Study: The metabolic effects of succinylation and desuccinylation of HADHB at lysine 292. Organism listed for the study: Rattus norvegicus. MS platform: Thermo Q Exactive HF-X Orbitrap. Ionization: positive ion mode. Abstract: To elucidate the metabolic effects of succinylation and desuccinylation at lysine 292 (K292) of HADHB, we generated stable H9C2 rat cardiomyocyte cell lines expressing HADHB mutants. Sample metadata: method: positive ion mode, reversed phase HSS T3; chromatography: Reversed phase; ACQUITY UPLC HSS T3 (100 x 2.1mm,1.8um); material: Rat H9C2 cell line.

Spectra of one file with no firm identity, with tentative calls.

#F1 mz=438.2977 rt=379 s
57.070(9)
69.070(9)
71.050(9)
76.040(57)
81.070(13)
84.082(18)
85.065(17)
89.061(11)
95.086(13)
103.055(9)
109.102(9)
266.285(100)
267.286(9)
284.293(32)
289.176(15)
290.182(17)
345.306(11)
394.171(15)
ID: Likely formula C21H44NO6P ([M+H]+, ion C21H45NO6P+). (p = 0.84).
Peaks: 57.070: C4H9+ | 69.070: C5H9+ | 71.050: C4H7O+ | 76.040: C2H6NO2+ | 81.070: C6H9+ | 84.082: C5H10N+ | 85.065: C5H9O+ | 95.086: C7H11+ | 103.055: C8H7+ | 109.102: C8H13+ | 266.285: C18H36N+

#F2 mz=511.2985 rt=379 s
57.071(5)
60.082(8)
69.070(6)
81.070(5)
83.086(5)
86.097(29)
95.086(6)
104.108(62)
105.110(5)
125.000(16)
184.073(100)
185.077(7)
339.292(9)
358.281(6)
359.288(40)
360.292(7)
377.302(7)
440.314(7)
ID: Small ions: 104.108 C5H14NO+, 95.086 C7H11+, 86.097 C5H12N+, 69.070 C5H9+, 60.082 C3H10N+. Commonly read as 104.108 (choline), though other structures fit.

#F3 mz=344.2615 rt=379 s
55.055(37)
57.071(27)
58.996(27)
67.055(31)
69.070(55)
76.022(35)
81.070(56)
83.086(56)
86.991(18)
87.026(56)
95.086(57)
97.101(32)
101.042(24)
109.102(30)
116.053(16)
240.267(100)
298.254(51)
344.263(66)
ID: Likely formula C19H37NO2S ([M+H]+, ion C19H38NO2S+). Likely class: Carboxylic acids and derivatives. (p = 0.98).
Structure candidates for C19H37NO2S [M+H]+, most likely first: CCCCCCCCCCCCCCCC1NC(C(=O)O)CS1 (in silico): 0.21 | none of these: 0.79
Peaks: 55.055: C4H7+ | 57.071: C4H9+ | 58.996: C2H3S+ | 67.055: C5H7+ | 69.070: C5H9+ | 76.022: C2H6NS+ | 81.070: C6H9+ | 83.086: C6H11+ | 86.991: C3H3OS+ | 87.026: C4H7S+ | 95.086: C7H11+ | 97.101: C7H13+ | 101.042: C5H9S+ | 109.102: C8H13+ | 116.053: C5H10NS+ | 344.263: C19H38NO2S+ precursor

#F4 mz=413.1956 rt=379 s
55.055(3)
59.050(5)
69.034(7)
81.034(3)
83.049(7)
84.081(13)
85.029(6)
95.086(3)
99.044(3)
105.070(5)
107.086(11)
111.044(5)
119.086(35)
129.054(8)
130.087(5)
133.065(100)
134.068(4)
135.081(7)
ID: Small ions: 135.081 C9H11O+, 119.086 C9H11+, 107.086 C8H11+, 85.029 C4H5O2+, 84.081 C5H10N+, 83.049 C5H7O+, 69.034 C4H5O+.

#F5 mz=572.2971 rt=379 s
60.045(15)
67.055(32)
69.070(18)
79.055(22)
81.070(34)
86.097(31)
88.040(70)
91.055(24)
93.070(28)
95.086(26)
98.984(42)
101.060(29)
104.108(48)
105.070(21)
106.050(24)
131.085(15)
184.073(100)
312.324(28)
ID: Tentatively the lipid LPS 22:5 (C28H46NO9P, [M+H]+). (p = 0.63).
Peaks: 60.045: C2H6NO+ | 67.055: C5H7+ | 69.070: C5H9+ | 79.055: C6H7+ | 81.070: C6H9+ | 86.097: C5H12N+ | 88.040: C3H6NO2+ | 91.055: C7H7+ | 93.070: C7H9+ | 95.086: C7H11+ | 98.984: H4O4P+ | 101.060: C5H9O2+ | 104.108: C5H14NO+ | 105.070: C8H9+ | 106.050: C3H8NO3+ | 131.085: C10H11+ | 184.073: C9H12O4+•

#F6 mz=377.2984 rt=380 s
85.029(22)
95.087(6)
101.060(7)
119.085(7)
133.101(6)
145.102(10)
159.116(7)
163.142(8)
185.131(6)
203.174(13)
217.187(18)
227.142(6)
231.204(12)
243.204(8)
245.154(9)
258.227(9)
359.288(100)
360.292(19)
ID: Small ions: 145.102 C11H13+, 133.101 C10H13+, 101.060 C5H9O2+, 85.029 C4H5O2+.

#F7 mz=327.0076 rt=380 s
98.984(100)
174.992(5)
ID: Tentative composition C9H19Cl3O4P+. (p = 0.80).
Structure candidates for C9H18Cl3O4P [M+H]+, most likely first: Tris(2-chloropropyl) phosphate, CC(Cl)COP(=O)(OCC(C)Cl)OCC(C)Cl: 0.38 | Tris(1-chloro-2-propyl)phosphate, CC(CCl)OP(=O)(OC(C)CCl)OC(C)CCl: 0.17 | bis(1-chloropropan-2-yl) 2-chloropropyl phosphate, CC(Cl)COP(=O)(OC(C)CCl)OC(C)CCl: 0.06 | 1-chloropropan-2-yl bis(2-chloropropyl) phosphate, CC(Cl)COP(=O)(OCC(C)Cl)OC(C)CCl: 0.04 | Tris(3-chloropropyl) phosphate, O=P(OCCCCl)(OCCCCl)OCCCCl: 0.04 | none of these: 0.31

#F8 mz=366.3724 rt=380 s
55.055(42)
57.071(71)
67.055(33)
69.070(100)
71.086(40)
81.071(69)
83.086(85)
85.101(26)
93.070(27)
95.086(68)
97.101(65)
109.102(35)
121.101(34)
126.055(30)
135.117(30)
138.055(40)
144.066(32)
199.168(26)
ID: Likely formula C24H47NO ([M+H]+, ion C24H48NO+). Likely class: Fatty Acyls. (p = 0.91).
Peaks: 55.055: C4H7+ | 57.071: C4H9+ | 67.055: C5H7+ | 69.070: C5H9+ | 71.086: C5H11+ | 81.071: C6H9+ | 83.086: C6H11+ | 85.101: C6H13+ | 93.070: C7H9+ | 95.086: C7H11+ | 97.101: C7H13+ | 109.102: C8H13+ | 121.101: C9H13+ | 135.117: C10H15+

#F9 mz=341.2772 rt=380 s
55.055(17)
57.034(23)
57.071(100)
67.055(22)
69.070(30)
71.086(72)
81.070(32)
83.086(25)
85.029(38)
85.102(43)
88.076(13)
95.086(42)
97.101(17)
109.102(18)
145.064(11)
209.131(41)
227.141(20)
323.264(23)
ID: Small ions: 109.102 C8H13+, 97.101 C7H13+, 95.086 C7H11+, 88.076 C4H10NO+, 85.102 C6H13+, 85.029 C4H5O2+, 83.086 C6H11+, 81.070 C6H9+, 71.086 C5H11+, 69.070 C5H9+, 67.055 C5H7+, 57.071 C4H9+, 57.034 C3H5O+, 55.055 C4H7+.

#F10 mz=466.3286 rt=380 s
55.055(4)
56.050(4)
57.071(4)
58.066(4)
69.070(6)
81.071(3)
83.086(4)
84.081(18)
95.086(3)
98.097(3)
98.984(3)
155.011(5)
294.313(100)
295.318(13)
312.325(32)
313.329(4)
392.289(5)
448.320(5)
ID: The ion is C23H49NO6P+.

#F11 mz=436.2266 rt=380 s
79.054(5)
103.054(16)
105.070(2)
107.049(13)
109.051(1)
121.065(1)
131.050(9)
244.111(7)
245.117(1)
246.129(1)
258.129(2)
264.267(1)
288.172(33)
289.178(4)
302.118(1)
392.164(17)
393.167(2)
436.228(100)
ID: Tentative composition C30H30NO2+.

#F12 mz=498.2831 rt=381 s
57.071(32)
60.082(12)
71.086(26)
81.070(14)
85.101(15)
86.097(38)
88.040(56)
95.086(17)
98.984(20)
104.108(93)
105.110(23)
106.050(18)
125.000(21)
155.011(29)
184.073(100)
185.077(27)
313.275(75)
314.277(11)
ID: Tentatively the lipid LPS 16:0 (C22H44NO9P, [M+H]+). (p = 0.54).
Peaks: 57.071: C4H9+ | 60.082: C3H10N+ | 71.086: C5H11+ | 81.070: C6H9+ | 85.101: C6H13+ | 86.097: C5H12N+ | 88.040: C3H6NO2+ | 95.086: C7H11+ | 98.984: H4O4P+ | 104.108: C5H14NO+ | 106.050: C3H8NO3+ | 125.000: C2H6O4P+ | 155.011: C3H8O5P+ | 184.073: C5H15NO4P+ | 313.275: C19H37O3+

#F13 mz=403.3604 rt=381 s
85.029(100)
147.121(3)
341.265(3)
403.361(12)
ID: Formula candidates: C24H51O2S+ (score 0.16, explains 85%). Small ions: 85.029 C4H5O2+.

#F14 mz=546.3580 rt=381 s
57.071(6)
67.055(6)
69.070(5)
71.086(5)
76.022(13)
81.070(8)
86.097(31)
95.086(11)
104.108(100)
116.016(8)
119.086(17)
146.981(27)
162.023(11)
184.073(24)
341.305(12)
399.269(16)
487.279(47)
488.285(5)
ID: Small ions: 119.086 C9H11+, 104.108 C5H14NO+, 95.086 C7H11+, 86.097 C5H12N+, 81.070 C6H9+, 71.086 C5H11+, 69.070 C5H9+, 67.055 C5H7+, 57.071 C4H9+. Commonly read as 104.108 (choline), though other structures fit.

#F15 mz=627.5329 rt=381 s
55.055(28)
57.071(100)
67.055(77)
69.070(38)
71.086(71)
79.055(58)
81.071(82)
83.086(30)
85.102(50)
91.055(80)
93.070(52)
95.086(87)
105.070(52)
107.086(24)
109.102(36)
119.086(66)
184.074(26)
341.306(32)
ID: Tentative composition C41H71O4+. (p = 0.51).
Peaks: 55.055: C4H7+ | 57.071: C4H9+ | 67.055: C5H7+ | 69.070: C5H9+ | 71.086: C5H11+ | 79.055: C6H7+ | 81.071: C6H9+ | 83.086: C6H11+ | 85.102: C6H13+ | 91.055: C7H7+ | 93.070: C7H9+ | 95.086: C7H11+ | 105.070: C8H9+ | 107.086: C8H11+ | 109.102: C8H13+ | 119.086: C9H11+ | 184.074: C9H12O4+• | 341.306: C21H41O3+

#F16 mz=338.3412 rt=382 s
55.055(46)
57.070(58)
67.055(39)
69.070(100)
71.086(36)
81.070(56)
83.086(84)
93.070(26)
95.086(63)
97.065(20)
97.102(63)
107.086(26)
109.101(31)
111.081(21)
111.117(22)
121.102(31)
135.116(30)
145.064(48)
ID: Likely formula C22H43NO ([M+H]+, ion C22H44NO+). Likely class: Fatty Acyls. (p = 0.91).
Peaks: 55.055: C4H7+ | 57.070: C4H9+ | 67.055: C5H7+ | 69.070: C5H9+ | 71.086: C5H11+ | 81.070: C6H9+ | 83.086: C6H11+ | 93.070: C7H9+ | 95.086: C7H11+ | 97.065: C6H9O+ | 97.102: C7H13+ | 107.086: C8H11+ | 109.101: C8H13+ | 111.081: C7H11O+ | 111.117: C8H15+ | 121.102: C9H13+

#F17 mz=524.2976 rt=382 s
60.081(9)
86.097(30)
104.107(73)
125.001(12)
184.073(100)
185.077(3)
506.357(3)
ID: Tentatively the lipid PC 16:1;O (C24H46NO9P, [M+H]+). (p = 0.70).
Peaks: 60.081: C3H10N+ | 86.097: C5H12N+ | 104.107: C5H14NO+ | 125.001: C2H6O4P+ | 184.073: C9H12O4+•

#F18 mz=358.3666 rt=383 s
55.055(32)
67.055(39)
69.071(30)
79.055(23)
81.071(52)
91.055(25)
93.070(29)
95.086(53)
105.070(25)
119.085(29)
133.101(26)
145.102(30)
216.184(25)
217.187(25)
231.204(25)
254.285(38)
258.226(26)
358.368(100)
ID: Formula candidates: C22H48NO2+ (score 0.34, explains 63%). Small ions: 145.102 C11H13+, 105.070 C8H9+, 95.086 C7H11+, 93.070 C7H9+, 91.055 C7H7+, 81.071 C6H9+, 79.055 C6H7+, 69.071 C5H9+, 67.055 C5H7+, 55.055 C4H7+. Commonly read as 91.055 (benzyl or tropylium), though other structures fit.

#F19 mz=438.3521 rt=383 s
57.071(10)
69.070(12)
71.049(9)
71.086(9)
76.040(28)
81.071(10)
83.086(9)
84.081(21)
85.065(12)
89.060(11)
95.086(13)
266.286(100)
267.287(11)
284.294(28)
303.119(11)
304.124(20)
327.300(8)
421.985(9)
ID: Small ions: 95.086 C7H11+, 89.060 C4H9O2+, 85.065 C5H9O+, 84.081 C5H10N+, 83.086 C6H11+, 81.071 C6H9+, 76.040 C2H6NO2+, 71.086 C5H11+, 71.049 C4H7O+, 69.070 C5H9+, 57.071 C4H9+. Commonly read as 84.081 (lysine or pipecolate immonium), though other structures fit.

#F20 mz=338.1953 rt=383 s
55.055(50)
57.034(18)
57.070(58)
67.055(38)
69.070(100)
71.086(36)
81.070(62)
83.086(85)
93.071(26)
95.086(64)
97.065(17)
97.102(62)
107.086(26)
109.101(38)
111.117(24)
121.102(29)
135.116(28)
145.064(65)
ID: Losses from the precursor: C8H13NO5 to 135.116. Small ions: 121.102 C9H13+, 111.117 C8H15+, 109.101 C8H13+, 107.086 C8H11+, 97.102 C7H13+, 97.065 C6H9O+, 95.086 C7H11+, 93.071 C7H9+, 83.086 C6H11+, 81.070 C6H9+, 71.086 C5H11+, 69.070 C5H9+, 67.055 C5H7+, 57.070 C4H9+, 57.034 C3H5O+, 55.055 C4H7+.

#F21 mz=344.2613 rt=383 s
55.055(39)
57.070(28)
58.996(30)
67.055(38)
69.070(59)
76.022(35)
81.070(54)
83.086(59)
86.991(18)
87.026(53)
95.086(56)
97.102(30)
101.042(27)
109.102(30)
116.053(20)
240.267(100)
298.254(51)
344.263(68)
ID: Likely formula C19H37NO2S ([M+H]+, ion C19H38NO2S+). Likely class: Carboxylic acids and derivatives. (p = 0.98).
Structure candidates for C19H37NO2S [M+H]+, most likely first: CCCCCCCCCCCCCCCC1NC(C(=O)O)CS1 (in silico): 0.21 | none of these: 0.79
Peaks: 55.055: C4H7+ | 57.070: C4H9+ | 58.996: C2H3S+ | 67.055: C5H7+ | 69.070: C5H9+ | 76.022: C2H6NS+ | 81.070: C6H9+ | 83.086: C6H11+ | 86.991: C3H3OS+ | 87.026: C4H7S+ | 95.086: C7H11+ | 97.102: C7H13+ | 101.042: C5H9S+ | 109.102: C8H13+ | 116.053: C5H10NS+ | 344.263: C19H38NO2S+ precursor

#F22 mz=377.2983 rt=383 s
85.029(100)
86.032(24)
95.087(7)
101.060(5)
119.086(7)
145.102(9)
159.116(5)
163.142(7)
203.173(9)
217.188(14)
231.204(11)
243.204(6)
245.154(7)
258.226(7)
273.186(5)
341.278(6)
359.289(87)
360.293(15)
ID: Losses from the precursor: H2O to 359.289. Small ions: 145.102 C11H13+, 119.086 C9H11+, 101.060 C5H9O2+, 85.029 C4H5O2+.

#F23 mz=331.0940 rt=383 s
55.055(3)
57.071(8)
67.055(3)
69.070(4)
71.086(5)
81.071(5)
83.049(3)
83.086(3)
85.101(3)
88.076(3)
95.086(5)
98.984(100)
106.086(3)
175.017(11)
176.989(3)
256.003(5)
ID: Likely formula C16H20O5 ([M+K]+, ion C16H20KO5+). This ion alone may not settle the call. (p = 0.86).
Peaks: 57.071: C4H9+ | 71.086: C5H11+ | 81.071: C6H9+ | 95.086: C7H11+ | 98.984: C2H4KO2+ | 175.017: C8H8KO2+

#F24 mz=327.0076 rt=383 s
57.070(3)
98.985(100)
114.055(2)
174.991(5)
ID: The ion is C9H19Cl3O4P+.

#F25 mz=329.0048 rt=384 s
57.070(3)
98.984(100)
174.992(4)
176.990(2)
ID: Tentative composition C9H19Cl3O4P+. The selected precursor is its M+2 isotope peak. (p = 0.66)
